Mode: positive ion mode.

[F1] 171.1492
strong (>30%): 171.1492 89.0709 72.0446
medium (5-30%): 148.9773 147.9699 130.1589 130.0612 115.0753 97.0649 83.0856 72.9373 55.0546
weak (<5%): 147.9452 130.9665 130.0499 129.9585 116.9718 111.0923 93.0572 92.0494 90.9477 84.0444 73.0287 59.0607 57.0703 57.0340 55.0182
Tentatively 3-Cyclohexyl-1,1-dimethylurea, CN(C)C(=O)NC1CCCCC1 (C9H18N2O, [M+H]+). Estimated probability 0.57. Retention time: 543 s.
Peak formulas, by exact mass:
55.0182: C3H3O+
55.0546: C4H7+
57.0703: C4H9+
72.0446: C3H6NO+ (C6H13N lost)
83.0856: C6H11+ (C3H8N2O lost)
89.0709: C3H9N2O+ (C6H10 lost)
92.0494: C6H6N+ (C3H13NO lost)
97.0649: C6H9O+ (C3H10N2 lost)
171.1492: precursor
Possible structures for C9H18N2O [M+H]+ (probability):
3-Cyclohexyl-1,1-dimethylurea, CN(C)C(=O)NC1CCCCC1 57%
not listed 43%

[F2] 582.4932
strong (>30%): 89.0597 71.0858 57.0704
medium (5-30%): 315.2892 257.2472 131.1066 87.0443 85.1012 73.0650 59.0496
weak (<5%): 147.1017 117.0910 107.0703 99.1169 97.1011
C31H68NO8+; most likely C31H64O8 as [M+NH4]+. No structure assigned. Estimated probability 0.99. Retention time: 544 s.
Peak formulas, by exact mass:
57.0704: C4H9+
59.0496: C3H7O+
71.0858: C5H11+
73.0650: C4H9O+
85.1012: C6H13+
87.0443: C4H7O2+
97.1011: C7H13+
117.0910: C6H13O2+
131.1066: C7H15O2+
257.2472: C16H33O2+
315.2892: C19H39O3+
Possible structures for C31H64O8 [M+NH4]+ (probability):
CCCCCCCCCCCCOCC(C)OCC(C)OCC(C)OCC(C)OCC(C)OCCOCCO 9%
CCCCCCCCCCCCCOCC(C)OCC(C)OCC(C)OCC(C)OCCOCCOCCO 4%
not listed 87%

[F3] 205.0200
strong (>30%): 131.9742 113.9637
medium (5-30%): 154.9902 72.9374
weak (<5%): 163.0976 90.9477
Likely inorganic or metal-containing ion. Estimated probability 0.80. Retention time: 545 s.

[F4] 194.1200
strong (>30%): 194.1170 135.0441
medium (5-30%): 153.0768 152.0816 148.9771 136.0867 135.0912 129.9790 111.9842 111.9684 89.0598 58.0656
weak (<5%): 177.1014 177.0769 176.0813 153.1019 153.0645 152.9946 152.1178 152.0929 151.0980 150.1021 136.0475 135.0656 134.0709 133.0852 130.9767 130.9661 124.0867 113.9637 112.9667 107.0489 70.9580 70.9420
C11H16NO2+; most likely C11H15NO2 as [M+H]+. No structure assigned. Estimated probability 0.82. Retention time: 548 s.
Peak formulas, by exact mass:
58.0656: C3H8N+
107.0489: C7H7O+ (C4H9NO lost)
135.0441: C8H7O2+ (C3H9N lost)
194.1170: precursor

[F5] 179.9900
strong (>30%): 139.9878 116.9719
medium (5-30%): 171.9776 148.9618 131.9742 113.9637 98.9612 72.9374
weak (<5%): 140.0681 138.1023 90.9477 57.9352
Likely inorganic or metal-containing ion. Estimated probability 0.80. Retention time: 542 s.

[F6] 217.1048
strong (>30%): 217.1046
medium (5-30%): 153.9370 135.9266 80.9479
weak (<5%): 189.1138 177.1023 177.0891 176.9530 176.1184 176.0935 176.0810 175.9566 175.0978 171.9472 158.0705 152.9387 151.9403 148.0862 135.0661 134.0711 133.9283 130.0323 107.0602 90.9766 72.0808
Likely inorganic or metal-containing ion. This scan alone may not settle the call. Estimated probability 0.78. Retention time: 547 s.

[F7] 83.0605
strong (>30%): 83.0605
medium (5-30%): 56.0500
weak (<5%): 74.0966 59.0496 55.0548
Tentatively Fomepizole, Cc1cn[nH]c1 (C4H6N2, [M+H]+). Estimated probability 0.52. Retention time: 548 s.
Peak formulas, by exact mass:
56.0500: C3H6N+ (HCN lost)
83.0605: precursor
Possible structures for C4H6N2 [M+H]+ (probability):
Fomepizole, Cc1cn[nH]c1 52%
4-methylimidazole, Cc1cnc[nH]1 6%
N-methylpyrazole, Cn1cccn1 3%
not listed 39%

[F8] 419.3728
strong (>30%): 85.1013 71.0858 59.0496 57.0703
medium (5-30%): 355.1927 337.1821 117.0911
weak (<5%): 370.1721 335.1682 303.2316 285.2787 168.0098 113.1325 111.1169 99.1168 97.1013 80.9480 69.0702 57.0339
[M+H]+ of C24H50O5; a weak lead is CCCCCCCCCCCCOCC(C)OCC(C)OCC(C)OCC(C)O or something close to it. Estimated probability 0.54. Retention time: 545 s.
Peak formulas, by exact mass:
57.0703: C4H9+
59.0496: C3H7O+
71.0858: C5H11+
85.1013: C6H13+
97.1013: C7H13+
99.1168: C7H15+
117.0911: C6H13O2+
Possible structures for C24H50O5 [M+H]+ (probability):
CCCCCCCCCCCCOCC(C)OCC(C)OCC(C)OCC(C)O 54%
2-[2-[2-(2-dodecoxypropoxy)propoxy]propoxy]propan-1-ol, CCCCCCCCCCCCOC(C)COC(C)COC(C)COC(C)CO 20%
not listed 26%

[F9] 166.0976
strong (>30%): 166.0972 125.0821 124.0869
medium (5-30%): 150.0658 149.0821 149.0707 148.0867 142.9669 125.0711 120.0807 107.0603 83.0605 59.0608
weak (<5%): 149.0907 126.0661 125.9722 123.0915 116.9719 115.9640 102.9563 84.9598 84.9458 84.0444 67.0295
C8H12N3O+; most likely C8H11N3O as [M+H]+. No structure assigned. Estimated probability 0.85. Retention time: 545 s.
Peak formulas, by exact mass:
59.0608: C2H7N2+
83.0605: C4H7N2+ (C4H5NO lost)
84.0444: C4H6NO+ (C4H6N2 lost)
107.0603: C6H7N2+ (C2H5NO lost)
124.0869: C6H10N3+ (C2H2O lost)
125.0711: C6H9N2O+ (C2H3N lost)
126.0661: C5H8N3O+ (C3H4 lost)
148.0867: C8H10N3+ (H2O lost)
149.0707: C8H9N2O+ (NH3 lost)
150.0658: C7H8N3O+ (CH4 lost)
166.0972: precursor
Possible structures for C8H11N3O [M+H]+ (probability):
N-(2,5-dimethylpyrimidin-4-yl)acetamide, CC(=O)Nc1nc(C)ncc1C (in silico) 9%
CC(=O)Nc1cnc(C)nc1C (in silico) 4%
CC(=O)Nc1nc(C)cnc1C (in silico) 4%
not listed 83%

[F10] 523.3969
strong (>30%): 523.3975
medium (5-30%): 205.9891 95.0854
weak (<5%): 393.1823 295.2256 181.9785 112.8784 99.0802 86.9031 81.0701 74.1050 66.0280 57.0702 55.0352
Tentative composition C29H56NaO6+. Retention time: 544 s.

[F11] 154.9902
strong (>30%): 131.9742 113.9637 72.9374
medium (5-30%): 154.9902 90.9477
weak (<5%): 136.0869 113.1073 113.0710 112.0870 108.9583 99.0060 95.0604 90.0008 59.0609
Likely inorganic or metal-containing ion. Estimated probability 0.80. Retention time: 544 s.

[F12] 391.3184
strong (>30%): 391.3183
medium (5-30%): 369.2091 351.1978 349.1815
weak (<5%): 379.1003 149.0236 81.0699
Ion formula C23H44NaO3+; adduct and structure open. This ion alone may not settle the call. Retention time: 543 s.

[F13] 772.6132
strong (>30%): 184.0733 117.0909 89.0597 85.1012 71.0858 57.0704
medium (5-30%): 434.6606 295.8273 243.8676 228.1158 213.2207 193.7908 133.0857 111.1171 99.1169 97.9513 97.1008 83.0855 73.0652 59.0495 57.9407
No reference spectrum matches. Formula: undetermined. Low-mass fragments fit 133.0857 C6H13O3+, 117.0909 C6H13O2+, 111.1171 C8H15+, 99.1169 C7H15+, 97.1008 C7H13+, 89.0597 C4H9O2+, 85.1012 C6H13+, 83.0855 C6H11+, 73.0652 C4H9O+, 71.0858 C5H11+, 59.0495 C3H7O+, 57.0704 C4H9+. Commonly read as 89.0597 (polyethylene glycol unit), though other structures fit. Retention time: 546 s.

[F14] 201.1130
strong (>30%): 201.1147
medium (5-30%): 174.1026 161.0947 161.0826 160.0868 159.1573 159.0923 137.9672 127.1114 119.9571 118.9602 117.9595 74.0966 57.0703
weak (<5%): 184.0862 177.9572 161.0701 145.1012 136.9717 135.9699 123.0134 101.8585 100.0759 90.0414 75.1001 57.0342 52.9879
Likely inorganic or metal-containing ion. This scan alone may not settle the call. Estimated probability 0.78. Retention time: 544 s.

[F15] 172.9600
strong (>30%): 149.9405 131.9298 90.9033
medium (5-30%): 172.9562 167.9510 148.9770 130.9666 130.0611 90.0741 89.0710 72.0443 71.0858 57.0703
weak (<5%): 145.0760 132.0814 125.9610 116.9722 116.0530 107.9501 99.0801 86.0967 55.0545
Likely inorganic or metal-containing ion. This scan alone may not settle the call. Estimated probability 0.78. Retention time: 545 s.

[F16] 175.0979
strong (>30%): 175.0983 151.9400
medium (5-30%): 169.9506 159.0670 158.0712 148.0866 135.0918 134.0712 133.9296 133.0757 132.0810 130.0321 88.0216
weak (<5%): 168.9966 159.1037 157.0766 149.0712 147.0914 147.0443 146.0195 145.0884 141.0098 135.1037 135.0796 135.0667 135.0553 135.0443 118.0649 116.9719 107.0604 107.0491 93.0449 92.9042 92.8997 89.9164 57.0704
Tentative composition C9H11N4+. This spectrum alone may not be enough to confirm it. Retention time: 547 s.

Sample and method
Sample origin: Escherichia coli
Acquired on: Q Exactive
Preparation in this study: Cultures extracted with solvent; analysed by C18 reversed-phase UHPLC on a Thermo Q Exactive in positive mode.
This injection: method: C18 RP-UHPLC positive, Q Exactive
Study: cheese cultures - Jan 2018
